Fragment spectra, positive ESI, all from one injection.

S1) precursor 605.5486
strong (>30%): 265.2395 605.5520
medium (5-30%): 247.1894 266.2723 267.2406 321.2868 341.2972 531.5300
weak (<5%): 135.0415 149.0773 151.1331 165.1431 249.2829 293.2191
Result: The ion is C39H73O4+. A better scan would help confirm this. Retention 1720 s.

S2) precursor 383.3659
strong (>30%): 383.3668 [C28H47+ (precursor)]
medium (5-30%): 109.1011 [C8H13+] 135.1169 [C10H15+] 147.1169 [C11H15+] 149.1325 [C11H17+] 161.1326 [C12H17+] 175.1482 [C13H19+] 203.1796 [C15H23+] 243.2106 [C18H27+] 257.2267 [C19H29+]
weak (<5%): 95.0853 [C7H11+] 189.1639 [C14H21+] 215.1796 [C16H23+] 273.2580 [C20H33+]
Result: The ion is C28H47+. Class: Steroids and steroid derivatives. Retention 1722 s.
Ranked candidates: Campesterol, CC(C)C(C)CCC(C)C1CCC2C3CC=C4CC(O)CCC4(C)C3CCC12C as [M+H-H2O]+ 0.30; 6alpha-hydroxycampestanol, CC(C)C(C)CCC(C)C1CCC2C3CC(O)C4CC(O)CCC4(C)C3CCC12C as [M+H-2H2O]+ 0.04; something else 0.66

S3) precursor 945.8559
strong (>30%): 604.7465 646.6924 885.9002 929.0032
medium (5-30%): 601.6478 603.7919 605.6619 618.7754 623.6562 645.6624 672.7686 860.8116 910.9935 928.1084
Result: Best ion formula, uncertain: C59H113N2O6+. Another ion of the same compound would help confirm this. Retention 1725 s.

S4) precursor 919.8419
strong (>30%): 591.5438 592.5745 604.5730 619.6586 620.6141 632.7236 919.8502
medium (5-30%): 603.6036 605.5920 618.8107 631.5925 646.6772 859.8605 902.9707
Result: Best ion formula, uncertain: C57H111N2O6+. Another ion of the same compound would help confirm this. Retention 1726 s.

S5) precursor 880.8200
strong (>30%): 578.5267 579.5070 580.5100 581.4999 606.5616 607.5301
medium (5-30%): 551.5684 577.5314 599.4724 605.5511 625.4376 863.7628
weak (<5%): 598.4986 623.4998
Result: The ion is C55H108NO6+. The selected precursor is its M+2 isotope peak. Retention 1726 s.

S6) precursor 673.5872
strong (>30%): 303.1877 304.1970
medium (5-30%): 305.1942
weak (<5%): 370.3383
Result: Best ion formula, uncertain: C47H77O2+. A better scan would help confirm this. Retention 1728 s.

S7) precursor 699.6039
strong (>30%): 303.2296 [C18H32NaO2+] 699.6047 [C47H80NaO2+ (precursor)]
medium (5-30%): 397.3827 [C29H49+]
weak (<5%): 95.0853 109.1011 121.1013 123.1165 135.1170 147.1169 [C11H15+] 149.1325 161.1326 [C12H17+] 175.1483 203.1795 243.2107
Result: [M+Na]+ of C47H80O2; probably SE 29:1/18:2, CCCCCC=CCC=CCCCCCCCC(=O)OC1CCC2(C)C(=CCC3C2CCC2(C)C(C(C)CCC(CC)C(C)C)CCC32)C1 or a near isomer. Class: Steroids and steroid derivatives. Retention 1732 s.
Ranked candidates for C47H80O2 [M+Na]+: SE 29:1/18:2, CCCCCC=CCC=CCCCCCCCC(=O)OC1CCC2(C)C(=CCC3C2CCC2(C)C(C(C)CCC(CC)C(C)C)CCC32)C1 0.80; something else 0.20

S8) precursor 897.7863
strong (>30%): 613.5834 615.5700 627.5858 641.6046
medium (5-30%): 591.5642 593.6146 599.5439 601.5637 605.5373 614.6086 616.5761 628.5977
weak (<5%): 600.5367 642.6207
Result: Best ion formula, uncertain: C56H106NaO6+. A better scan would help confirm this. Retention 1736 s.

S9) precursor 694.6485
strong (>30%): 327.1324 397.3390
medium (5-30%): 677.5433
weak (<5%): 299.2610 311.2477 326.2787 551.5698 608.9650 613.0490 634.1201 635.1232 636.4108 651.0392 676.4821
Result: Best ion formula, uncertain: C47H84NO2+. A better scan would help confirm this. Some main peaks are unassigned, so the spectrum may be mixed. Retention 1737 s.

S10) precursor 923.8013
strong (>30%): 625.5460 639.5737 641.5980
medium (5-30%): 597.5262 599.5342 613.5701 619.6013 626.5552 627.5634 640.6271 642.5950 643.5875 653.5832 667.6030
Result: Best ion formula, uncertain: C58H108NaO6+. Another ion of the same compound would help confirm this. Retention 1738 s.

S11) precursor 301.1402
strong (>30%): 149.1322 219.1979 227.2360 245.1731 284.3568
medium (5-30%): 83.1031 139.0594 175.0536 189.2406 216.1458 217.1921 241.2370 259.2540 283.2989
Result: Best ion formula, uncertain: C16H22NaO4+. Some main peaks are unassigned, so the spectrum may be mixed. Retention 1740 s.

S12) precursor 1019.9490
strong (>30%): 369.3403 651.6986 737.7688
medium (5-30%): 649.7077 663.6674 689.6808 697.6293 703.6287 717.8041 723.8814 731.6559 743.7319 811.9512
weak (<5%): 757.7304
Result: Best ion formula, uncertain: C72H123O2+. A better scan would help confirm this. Some main peaks are unassigned, so the spectrum may be mixed. Retention 1747 s.

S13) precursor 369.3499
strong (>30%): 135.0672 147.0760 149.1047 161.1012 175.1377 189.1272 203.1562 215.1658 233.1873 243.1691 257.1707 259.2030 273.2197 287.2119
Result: Best ion formula, uncertain: C27H45+. A better scan would help confirm this. Some main peaks are unassigned, so the spectrum may be mixed. Retention 1748 s.

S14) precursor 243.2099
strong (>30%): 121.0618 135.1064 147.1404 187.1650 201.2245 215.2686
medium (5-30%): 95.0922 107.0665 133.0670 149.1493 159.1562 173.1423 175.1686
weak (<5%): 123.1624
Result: The ion is C18H27+. A better scan would help confirm this. Some main peaks are unassigned, so the spectrum may be mixed. Retention 1751 s.

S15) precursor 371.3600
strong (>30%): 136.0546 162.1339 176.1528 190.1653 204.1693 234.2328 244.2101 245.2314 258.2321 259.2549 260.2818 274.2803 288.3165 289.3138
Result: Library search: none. No formula scored well. Retention 1753 s.

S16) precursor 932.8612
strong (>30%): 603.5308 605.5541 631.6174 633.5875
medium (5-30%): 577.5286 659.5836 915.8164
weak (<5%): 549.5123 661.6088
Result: The ion is C59H114NO6+. Retention 1753 s.

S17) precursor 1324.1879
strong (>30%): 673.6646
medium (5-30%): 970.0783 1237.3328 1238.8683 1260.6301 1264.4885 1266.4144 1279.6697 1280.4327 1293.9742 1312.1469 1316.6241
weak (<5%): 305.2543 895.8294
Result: Best ion formula, uncertain: C90H156NaO4+. Another ion of the same compound would help confirm this. Some main peaks are unassigned, so the spectrum may be mixed. Retention 1755 s.

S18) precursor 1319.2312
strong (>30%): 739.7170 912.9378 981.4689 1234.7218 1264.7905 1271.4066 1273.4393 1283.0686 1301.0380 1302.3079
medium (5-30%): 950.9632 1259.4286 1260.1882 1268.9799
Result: The ion is C90H160NO4+. Another ion of the same compound would help confirm this. Retention 1755 s.

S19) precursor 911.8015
strong (>30%): 911.8031 [C57H108NaO6+ (precursor)]
medium (5-30%): 605.5501 607.5662 [C39H75O4+] 627.5320 [C39H72NaO4+] 629.5477
weak (<5%): 95.0852 [C7H11+] 109.1010 [C8H13+] 265.2524 [C18H33O+] 577.5186 599.5008 [C37H68NaO4+] 606.5552 628.5369 633.5814 655.5632 [C41H76NaO4+]
Result: Ion C57H108NaO6+, likely [M+Na]+ of C57H108O6; structure open. Class: Glycerolipids. Retention 1757 s.

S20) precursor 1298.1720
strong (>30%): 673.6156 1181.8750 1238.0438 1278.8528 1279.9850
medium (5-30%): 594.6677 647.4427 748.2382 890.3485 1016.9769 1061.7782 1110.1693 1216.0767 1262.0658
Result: Best ion formula, uncertain: C90H153O4+. Another ion of the same compound would help confirm this. Retention 1757 s.

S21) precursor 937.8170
strong (>30%): 625.5562 [C42H73O3+] 653.5876 [C44H77O3+] 655.6111
medium (5-30%): 597.4617 599.5229 [C36H71O6+] 626.5638 [C42H74O3+•] 627.5473 633.5856 654.6559 656.6077 657.5915 681.6193 [C46H81O3+] 682.6208
weak (<5%): 603.5497 [C41H72NaO+]
Result: The ion is C59H110NaO6+. Class: Glycerolipids. A better scan would help confirm this. Retention 1757 s.

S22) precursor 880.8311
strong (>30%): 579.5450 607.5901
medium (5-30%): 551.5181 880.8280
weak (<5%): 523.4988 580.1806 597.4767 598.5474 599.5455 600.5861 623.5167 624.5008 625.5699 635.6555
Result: The ion is C55H110NO6+. Retention 1759 s.

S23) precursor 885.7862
strong (>30%): 601.4788 [C36H66NaO5+] 629.5262 885.7756
medium (5-30%): 573.4583 579.5142 602.4781
weak (<5%): 551.4930 574.5533 580.6508 607.5533 630.5922 657.6320
Result: Best ion formula, uncertain: C55H106NaO6+. Retention 1759 s.

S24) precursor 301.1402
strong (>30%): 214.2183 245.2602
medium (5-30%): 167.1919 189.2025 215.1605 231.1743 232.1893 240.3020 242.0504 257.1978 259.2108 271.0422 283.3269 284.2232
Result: Best ion formula, uncertain: C16H22NaO4+. A better scan would help confirm this. Some main peaks are unassigned, so the spectrum may be mixed. Retention 1761 s.

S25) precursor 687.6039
strong (>30%): 305.2449 [C18H34NaO2+] 383.3672 [C28H47+] 687.6059 [C46H80NaO2+ (precursor)]
medium (5-30%): 95.0853 [C7H11+] 109.1010 [C8H13+] 135.1171 [C10H15+] 147.1168 [C11H15+] 149.1326 [C11H17+] 161.1325 [C12H17+] 175.1479 [C13H19+]
weak (<5%): 121.1012 203.1789 243.2106 [C18H27+] 319.2612
Result: [M+Na]+ of C46H80O2; probably SE 28:1/18:1, CCCCCCCCC=CCCCCCCCC(=O)OC1CCC2(C)C(=CCC3C2CCC2(C)C(C(C)CCC(C)C(C)C)CCC32)C1 or a near isomer. Retention 1765 s.
Ranked candidates for C46H80O2 [M+Na]+: SE 28:1/18:1, CCCCCCCCC=CCCCCCCCC(=O)OC1CCC2(C)C(=CCC3C2CCC2(C)C(C(C)CCC(C)C(C)C)CCC32)C1 0.30; CCCCCCCCC=CCCCCCCCC(=O)OC1CCC2(C)C(=CCC3C2CCC2(C)C(C(C)CCCC(C)CC)CCC32)C1 0.03; something else 0.67

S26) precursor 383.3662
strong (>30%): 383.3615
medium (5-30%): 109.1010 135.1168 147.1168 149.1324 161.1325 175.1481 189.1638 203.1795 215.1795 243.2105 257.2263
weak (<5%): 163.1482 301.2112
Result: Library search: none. Tentative formulas, best first: C28H47+ 0.88. Assuming C28H47+: fragment formulas: 257.2263 C19H29+, 243.2105 C18H27+, 215.1795 C16H23+, 203.1795 C15H23+, 189.1638 C14H21+, 175.1481 C13H19+, 163.1482 C12H19+, 161.1325 C12H17+, 149.1324 C11H17+, 147.1168 C11H15+, 135.1168 C10H15+, 109.1010 C8H13+. Retention 1766 s.

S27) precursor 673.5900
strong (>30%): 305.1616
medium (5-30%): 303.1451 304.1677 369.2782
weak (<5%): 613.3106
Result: The ion is C45H78NaO2+. A better scan would help confirm this. Some main peaks are unassigned, so the spectrum may be mixed. Retention 1768 s.

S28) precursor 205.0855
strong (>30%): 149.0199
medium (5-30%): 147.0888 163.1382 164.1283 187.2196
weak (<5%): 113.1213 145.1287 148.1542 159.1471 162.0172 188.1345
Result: Ion C12H13O3+, likely [M+H]+ of C12H12O3; structure open. Some main peaks are unassigned, so the spectrum may be mixed. Retention 1773 s.

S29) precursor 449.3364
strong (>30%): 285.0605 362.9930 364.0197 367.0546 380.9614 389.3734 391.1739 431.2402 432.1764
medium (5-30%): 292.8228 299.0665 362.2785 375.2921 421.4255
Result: Best ion formula, uncertain: C26H45N2O4+. A better scan would help confirm this. Some main peaks are unassigned, so the spectrum may be mixed. Retention 1774 s.

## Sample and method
Sample origin: Homo sapiens
MS platform: LTQ Velos ETD
Method: LC-MS/MS lipidomics positive mode
Material: blood plasma
Clinical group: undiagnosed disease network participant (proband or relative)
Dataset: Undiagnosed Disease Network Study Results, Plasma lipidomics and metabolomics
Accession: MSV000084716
